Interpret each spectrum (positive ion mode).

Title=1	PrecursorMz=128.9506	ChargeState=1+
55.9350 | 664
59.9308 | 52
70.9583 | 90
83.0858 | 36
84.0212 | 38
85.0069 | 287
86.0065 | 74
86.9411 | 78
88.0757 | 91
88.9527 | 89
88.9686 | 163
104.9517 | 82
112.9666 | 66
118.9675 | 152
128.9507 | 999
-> Reads as inorganic or metal-containing ion. RT = 362 s

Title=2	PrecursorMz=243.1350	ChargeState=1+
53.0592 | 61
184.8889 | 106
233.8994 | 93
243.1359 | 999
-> Composition C14H20NaO2+; not identified further. Another ion of the same compound would help confirm this. RT = 368 s

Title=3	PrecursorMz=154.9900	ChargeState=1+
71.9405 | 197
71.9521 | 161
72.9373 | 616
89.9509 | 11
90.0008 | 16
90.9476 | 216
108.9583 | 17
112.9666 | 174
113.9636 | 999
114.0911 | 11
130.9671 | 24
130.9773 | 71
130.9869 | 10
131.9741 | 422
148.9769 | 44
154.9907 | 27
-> Reads as inorganic or metal-containing ion. RT = 355 s

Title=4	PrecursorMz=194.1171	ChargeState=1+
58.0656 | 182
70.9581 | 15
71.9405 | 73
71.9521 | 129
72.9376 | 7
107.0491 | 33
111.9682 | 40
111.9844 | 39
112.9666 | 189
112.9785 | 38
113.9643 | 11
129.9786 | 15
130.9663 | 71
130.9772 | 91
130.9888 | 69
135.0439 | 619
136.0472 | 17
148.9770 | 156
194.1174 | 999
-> Ion C11H16NO2+, likely [M]+ of C11H16NO2; structure open. RT = 379 s.
Candidates for C11H16NO2 [M]+, with the chance of each: (4-carboxyphenyl)methyl-trimethylazanium, C[N+](C)(C)Cc1ccc(C(=O)O)cc1 (53%) | not listed (47%)
Peak assignments: 58.0656 = C3H8N+ | 107.0491 = C7H7O+ loss of C4H9NO | 135.0439 = C8H7O2+ loss of C3H9N | 194.1174 = precursor

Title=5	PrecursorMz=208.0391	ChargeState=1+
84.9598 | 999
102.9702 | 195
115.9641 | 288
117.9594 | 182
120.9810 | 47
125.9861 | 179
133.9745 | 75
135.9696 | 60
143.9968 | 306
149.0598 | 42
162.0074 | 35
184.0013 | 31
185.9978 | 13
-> Likely calcium adduct ion: CaC7H10N3O2+. RT = 367 s

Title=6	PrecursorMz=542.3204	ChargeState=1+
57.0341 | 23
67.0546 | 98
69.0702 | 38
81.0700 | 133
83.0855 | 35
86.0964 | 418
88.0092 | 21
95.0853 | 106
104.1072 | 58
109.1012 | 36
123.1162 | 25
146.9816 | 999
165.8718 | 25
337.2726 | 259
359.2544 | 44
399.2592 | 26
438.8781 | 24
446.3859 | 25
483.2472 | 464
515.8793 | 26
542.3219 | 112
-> Probably LPC 18:2, C26H50NO7P, as [M+Na]+. RT = 356 s.
Peak assignments: 67.0546 = C5H7+ | 81.0700 = C6H9+ | 86.0964 = C5H12N+ | 95.0853 = C7H11+ | 104.1072 = C5H14NO+ | 146.9816 = C2H5NaO4P+ | 359.2544 = C21H36NaO3+ | 483.2472 = C23H41NaO7P+ loss of C3H9N | 542.3219 = precursor

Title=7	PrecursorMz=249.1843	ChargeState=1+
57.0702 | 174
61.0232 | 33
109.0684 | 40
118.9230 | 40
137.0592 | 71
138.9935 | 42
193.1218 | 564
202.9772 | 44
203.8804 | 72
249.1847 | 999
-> [M+H]+ of C16H24O2, probably 3',5'-Bis(tert-butyl)-4'-hydroxyacetophenone, CC(=O)c1cc(C(C)(C)C)c(O)c(C(C)(C)C)c1. RT = 381 s.
Candidates for C16H24O2 [M+H]+, with the chance of each: 3',5'-Bis(tert-butyl)-4'-hydroxyacetophenone, CC(=O)c1cc(C(C)(C)C)c(O)c(C(C)(C)C)c1 (74%) | 1-(3,5-ditert-butyl-2-hydroxyphenyl)ethanone, CC(=O)c1cc(C(C)(C)C)cc(C(C)(C)C)c1O (3%) | 7-tert-butyl-2,2,8-trimethyl-3,4-dihydrochromen-6-ol, Cc1c2c(cc(O)c1C(C)(C)C)CCC(C)(C)O2 (3%) | not listed (20%)
Peak assignments: 57.0702 = C4H9+ from *C(C)(C)C | 137.0592 = C8H9O2+ | 193.1218 = C12H17O2+ from *c1cc(C(C)=O)cc(C(C)(C)C)c1O | 249.1847 = precursor

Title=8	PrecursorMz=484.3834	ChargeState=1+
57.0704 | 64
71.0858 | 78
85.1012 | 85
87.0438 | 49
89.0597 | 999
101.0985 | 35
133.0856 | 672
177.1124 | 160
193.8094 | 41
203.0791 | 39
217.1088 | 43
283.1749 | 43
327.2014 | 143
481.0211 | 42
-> [M+NH4]+ of C24H50O8; a weak lead is CCCCCCCCCCOCCOCCOCCOCCOCCOCCOCCO or something close to it. RT = 377 s.
Candidates for C24H50O8 [M+NH4]+, with the chance of each: CCCCCCCCCCOCCOCCOCCOCCOCCOCCOCCO (65%) | not listed (35%)
Peak assignments: 57.0704 = C4H9+ | 71.0858 = C5H11+ | 85.1012 = C6H13+ | 87.0438 = C4H7O2+ | 89.0597 = C4H9O2+ | 133.0856 = C6H13O3+ | 177.1124 = C8H17O4+ | 283.1749 = C12H27O7+ | 327.2014 = C14H31O8+

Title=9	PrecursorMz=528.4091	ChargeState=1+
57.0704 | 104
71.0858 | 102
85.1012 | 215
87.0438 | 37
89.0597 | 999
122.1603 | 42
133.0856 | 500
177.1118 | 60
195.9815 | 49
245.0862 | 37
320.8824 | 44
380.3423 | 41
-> [M+NH4]+ of C26H54O9; a weak lead is CCCCCCCCCCOCCOCCOCCOCCOCCOCCOCCOCCO or something close to it. Class: Organooxygen compounds. RT = 377 s.
Candidates for C26H54O9 [M+NH4]+, with the chance of each: CCCCCCCCCCOCCOCCOCCOCCOCCOCCOCCOCCO (70%) | not listed (30%)
Peak assignments: 57.0704 = C4H9+ | 71.0858 = C5H11+ | 85.1012 = C6H13+ | 89.0597 = C4H9O2+ | 133.0856 = C6H13O3+ | 177.1118 = C8H17O4+

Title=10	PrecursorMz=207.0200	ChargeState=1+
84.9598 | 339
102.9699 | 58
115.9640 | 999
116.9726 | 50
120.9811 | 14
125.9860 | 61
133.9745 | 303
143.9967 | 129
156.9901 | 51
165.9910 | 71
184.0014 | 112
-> Reads as inorganic or metal-containing ion. RT = 384 s

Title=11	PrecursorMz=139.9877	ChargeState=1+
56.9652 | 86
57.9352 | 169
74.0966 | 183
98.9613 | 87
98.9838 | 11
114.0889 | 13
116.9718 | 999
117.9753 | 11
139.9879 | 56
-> Reads as inorganic or metal-containing ion. RT = 363 s

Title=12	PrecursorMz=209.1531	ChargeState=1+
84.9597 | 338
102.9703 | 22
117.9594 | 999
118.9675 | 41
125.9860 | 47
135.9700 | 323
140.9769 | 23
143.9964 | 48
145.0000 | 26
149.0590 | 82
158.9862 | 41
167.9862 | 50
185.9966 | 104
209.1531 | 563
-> Composition C13H21O2+; not identified further. A better scan would help confirm this. Some main peaks are unassigned, so the spectrum may be mixed. RT = 374 s

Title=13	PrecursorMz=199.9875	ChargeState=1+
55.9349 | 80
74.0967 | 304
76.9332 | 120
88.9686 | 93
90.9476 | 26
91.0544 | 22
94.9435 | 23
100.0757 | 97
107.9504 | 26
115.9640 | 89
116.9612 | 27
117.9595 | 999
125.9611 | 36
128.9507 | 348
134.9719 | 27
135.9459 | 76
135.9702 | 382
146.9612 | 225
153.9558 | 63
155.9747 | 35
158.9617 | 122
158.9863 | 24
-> Reads as inorganic or metal-containing ion. RT = 361 s

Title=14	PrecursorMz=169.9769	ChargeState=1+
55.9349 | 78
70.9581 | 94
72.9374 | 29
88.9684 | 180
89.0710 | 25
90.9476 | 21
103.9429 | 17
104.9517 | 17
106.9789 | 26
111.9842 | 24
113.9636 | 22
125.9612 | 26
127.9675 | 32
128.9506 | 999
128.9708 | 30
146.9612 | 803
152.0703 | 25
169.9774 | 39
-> Reads as inorganic or metal-containing ion. RT = 377 s

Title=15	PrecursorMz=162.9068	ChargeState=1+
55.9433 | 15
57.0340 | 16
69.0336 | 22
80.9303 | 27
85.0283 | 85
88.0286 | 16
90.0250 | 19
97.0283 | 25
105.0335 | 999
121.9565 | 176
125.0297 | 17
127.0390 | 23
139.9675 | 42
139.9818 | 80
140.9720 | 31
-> Reads as inorganic or metal-containing ion. A better scan would help confirm this. RT = 383 s

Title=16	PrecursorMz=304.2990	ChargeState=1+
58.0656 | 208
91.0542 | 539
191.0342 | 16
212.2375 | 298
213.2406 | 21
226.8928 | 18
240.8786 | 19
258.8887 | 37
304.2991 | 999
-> [M]+ of C21H38N; probably Benzododecinium, CCCCCCCCCCCC[N+](C)(C)Cc1ccccc1 or a near isomer. RT = 367 s.
Candidates for C21H38N [M]+, with the chance of each: Benzododecinium, CCCCCCCCCCCC[N+](C)(C)Cc1ccccc1 (82%) | not listed (18%)
Peak assignments: 58.0656 = C3H8N+ | 91.0542 = C7H7+ | 212.2375 = C14H30N+ loss of C7H8 | 304.2991 = precursor

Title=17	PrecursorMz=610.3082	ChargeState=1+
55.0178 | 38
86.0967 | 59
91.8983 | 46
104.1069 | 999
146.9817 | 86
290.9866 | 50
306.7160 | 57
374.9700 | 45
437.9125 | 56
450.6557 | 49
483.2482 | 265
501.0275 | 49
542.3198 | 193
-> Fragments with one fitting formula: 104.1069 C5H14NO+, 86.0967 C5H12N+. Often a marker: 104.1069 (choline); isomers are possible. RT = 362 s

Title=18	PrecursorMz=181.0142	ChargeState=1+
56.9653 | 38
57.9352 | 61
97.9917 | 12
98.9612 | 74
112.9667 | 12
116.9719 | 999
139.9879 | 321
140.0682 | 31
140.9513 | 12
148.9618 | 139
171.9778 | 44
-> Reads as inorganic or metal-containing ion. RT = 361 s

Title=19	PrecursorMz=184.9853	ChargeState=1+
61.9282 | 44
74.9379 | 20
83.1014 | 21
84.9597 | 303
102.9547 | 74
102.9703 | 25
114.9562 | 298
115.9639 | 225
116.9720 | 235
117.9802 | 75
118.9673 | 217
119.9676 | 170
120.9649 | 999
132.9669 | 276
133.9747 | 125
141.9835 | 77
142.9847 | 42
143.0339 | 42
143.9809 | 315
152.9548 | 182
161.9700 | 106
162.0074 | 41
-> Reads as inorganic or metal-containing ion. RT = 372 s

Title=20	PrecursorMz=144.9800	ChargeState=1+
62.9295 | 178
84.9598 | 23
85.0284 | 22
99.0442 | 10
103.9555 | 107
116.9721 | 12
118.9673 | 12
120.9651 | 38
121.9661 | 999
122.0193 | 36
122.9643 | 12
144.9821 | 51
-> Reads as inorganic or metal-containing ion. RT = 369 s

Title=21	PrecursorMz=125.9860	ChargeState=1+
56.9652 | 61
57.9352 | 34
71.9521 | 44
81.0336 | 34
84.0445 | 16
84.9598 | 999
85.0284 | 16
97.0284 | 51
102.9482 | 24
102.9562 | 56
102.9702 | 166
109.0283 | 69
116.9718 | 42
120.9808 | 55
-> Likely calcium adduct ion: CaC3H4NO2+. RT = 379 s

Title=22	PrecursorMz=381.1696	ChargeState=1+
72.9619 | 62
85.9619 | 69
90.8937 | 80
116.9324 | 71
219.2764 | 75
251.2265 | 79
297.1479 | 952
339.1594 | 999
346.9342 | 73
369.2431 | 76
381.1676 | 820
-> Ion formula probably C23H25O5+. RT = 373 s.
Candidates, with the chance of each: CC(=O)Oc1c(OC(C)=O)c2c(C)coc2c2ccc3c(c12)CCCC3(C)C as [M+H]+ (17%) | CC(=O)Oc1cc2c(c(C)c1OC(C)=O)CC=C1C2(C)CCC2OC(=O)CC12C as [M+H-H2O]+ (9%) | rotiorin, CCC(C)C=C(C)C=CC1=CC2=CC3=C(C(C)=O)C(=O)OC3(C)C(=O)C2=CO1 as [M+H]+ (4%) | not listed (70%)
Peak assignments: 297.1479 = C19H21O3+ loss of C4H4O2 | 339.1594 = C21H23O4+ loss of C2H2O | 381.1676 = precursor

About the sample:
MS platform: Q Exactive
Preparation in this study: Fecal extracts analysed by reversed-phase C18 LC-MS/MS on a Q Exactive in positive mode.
Run details: run type: medium control
Data set: ONR Primary - Rat - fecal
Repository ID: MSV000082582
